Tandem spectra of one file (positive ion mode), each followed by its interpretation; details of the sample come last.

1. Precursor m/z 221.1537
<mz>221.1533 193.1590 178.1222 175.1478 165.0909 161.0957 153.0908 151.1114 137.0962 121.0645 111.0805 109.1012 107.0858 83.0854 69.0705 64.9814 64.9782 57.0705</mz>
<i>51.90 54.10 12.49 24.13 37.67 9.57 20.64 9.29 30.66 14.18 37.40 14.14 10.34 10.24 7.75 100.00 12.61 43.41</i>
<annotation>"precursor" "C13H21O+" "" "C13H19+" "C10H13O2+" "C11H13O+" "C9H13O2+" "C10H15O+" "C9H13O+" "C8H9O+" "C7H11O+" "C8H13+" "C8H11+" "C6H11+" "C5H9+" "" "" "C4H9+"</annotation>
Result: Ion formula C14H21O2+; adduct and structure open. (p = 1.00). RT 517 s.

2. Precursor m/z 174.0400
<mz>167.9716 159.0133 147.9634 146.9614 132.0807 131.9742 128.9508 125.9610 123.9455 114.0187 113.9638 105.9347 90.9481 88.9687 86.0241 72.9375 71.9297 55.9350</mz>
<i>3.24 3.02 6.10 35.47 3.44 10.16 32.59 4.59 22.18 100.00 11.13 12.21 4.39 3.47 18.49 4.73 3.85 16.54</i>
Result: Losses from the precursor: C2H4O2 to 114.0187. Low-mass fragments fit 114.0187 C4H4NO3+, 86.0241 C3H4NO2+. RT 525 s.

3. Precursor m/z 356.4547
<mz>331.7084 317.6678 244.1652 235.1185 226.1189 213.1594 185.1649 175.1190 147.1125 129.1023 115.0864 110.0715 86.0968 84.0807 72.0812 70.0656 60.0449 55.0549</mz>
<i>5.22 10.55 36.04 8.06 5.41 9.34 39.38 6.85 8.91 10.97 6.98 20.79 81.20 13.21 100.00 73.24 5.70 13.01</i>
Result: Low-mass fragments fit 147.1125 C6H15N2O2+, 129.1023 C6H13N2O+, 115.0864 C5H11N2O+, 110.0715 C5H8N3+, 86.0968 C5H12N+, 84.0807 C5H10N+, 72.0812 C4H10N+, 70.0656 C4H8N+, 60.0449 C2H6NO+, 55.0549 C4H7+. RT 527 s.

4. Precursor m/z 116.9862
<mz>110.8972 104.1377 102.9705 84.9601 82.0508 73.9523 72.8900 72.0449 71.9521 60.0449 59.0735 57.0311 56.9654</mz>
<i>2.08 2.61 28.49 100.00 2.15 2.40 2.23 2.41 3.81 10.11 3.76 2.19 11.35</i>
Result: Likely inorganic or metal-containing ion. (p = 0.80). RT 532 s.

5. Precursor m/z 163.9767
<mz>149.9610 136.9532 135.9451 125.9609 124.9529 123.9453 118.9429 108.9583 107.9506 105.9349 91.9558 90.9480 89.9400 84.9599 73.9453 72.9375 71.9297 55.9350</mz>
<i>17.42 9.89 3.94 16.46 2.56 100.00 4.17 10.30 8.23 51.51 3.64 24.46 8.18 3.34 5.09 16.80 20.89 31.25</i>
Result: Likely inorganic or metal-containing ion. (p = 0.80). RT 536 s.

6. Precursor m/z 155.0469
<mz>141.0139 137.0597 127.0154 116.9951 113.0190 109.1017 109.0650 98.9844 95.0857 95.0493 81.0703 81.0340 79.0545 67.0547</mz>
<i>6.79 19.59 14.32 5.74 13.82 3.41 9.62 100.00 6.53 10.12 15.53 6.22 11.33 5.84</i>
<annotation>"" "" "C2H8O4P+" "" "" "" "" "H4O4P+" "" "" "" "" "" ""</annotation>
Result: [M+H]+ of C4H11O4P, probably Diethyl hydrogen phosphate, CCOP(=O)(O)OCC. Likely class: Organic phosphoric acids and derivatives. (p = 0.81). RT 536 s.
Candidates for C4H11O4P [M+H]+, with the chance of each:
- 0.81 Diethyl hydrogen phosphate, CCOP(=O)(O)OCC
- 0.19 none of these

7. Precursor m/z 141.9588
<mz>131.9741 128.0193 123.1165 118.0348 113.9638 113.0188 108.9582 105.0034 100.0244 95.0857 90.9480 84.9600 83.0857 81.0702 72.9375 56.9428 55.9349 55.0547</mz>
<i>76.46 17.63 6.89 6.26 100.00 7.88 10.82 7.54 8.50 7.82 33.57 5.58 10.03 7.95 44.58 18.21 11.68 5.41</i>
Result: Likely iron adduct ion: FeC3H4NO2+. (p = 0.93). RT 539 s.

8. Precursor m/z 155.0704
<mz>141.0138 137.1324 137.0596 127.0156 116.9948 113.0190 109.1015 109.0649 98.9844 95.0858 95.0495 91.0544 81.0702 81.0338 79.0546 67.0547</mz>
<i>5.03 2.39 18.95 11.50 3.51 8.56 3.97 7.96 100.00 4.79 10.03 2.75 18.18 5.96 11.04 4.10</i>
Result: Ion formula C8H11O3+; adduct and structure open. Some main peaks are unassigned, so the spectrum may be mixed. RT 539 s.

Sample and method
Species: Pavona decussata
MS platform: ThermoTM Q-ExactiveTM mass spectrometer
Preparation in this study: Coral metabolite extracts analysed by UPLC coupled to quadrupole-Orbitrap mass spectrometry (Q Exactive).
Study design: Thermal stress bleaching of the coral Pavona decussata was modelled by heating aquarium water from 26 C to 35 C. Metabolite extracts were compared between groups by LC-MS.
Material: coral
Dataset: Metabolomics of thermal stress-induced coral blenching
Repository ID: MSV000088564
